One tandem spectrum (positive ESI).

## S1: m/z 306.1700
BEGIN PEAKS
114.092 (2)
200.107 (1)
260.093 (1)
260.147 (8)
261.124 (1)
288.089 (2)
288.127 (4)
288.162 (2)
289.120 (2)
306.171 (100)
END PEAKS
Ion formula C17H24NO4+; adduct and structure open. This scan alone may not settle the call. Eluted at 2.6 min.

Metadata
Source given for the study: environmental samples
Instrument: Q Exactive
Study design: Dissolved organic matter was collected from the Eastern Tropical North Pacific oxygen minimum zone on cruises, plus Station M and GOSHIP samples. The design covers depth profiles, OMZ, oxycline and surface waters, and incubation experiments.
Sample metadata: extract: solid phase extraction (PPL), methanol; material: dissolved organic matter from seawater (PPL extract); method: C18 reverse phase, Q Exactive, positive ESI
Data set: Lab ETNP 2017 and 2018
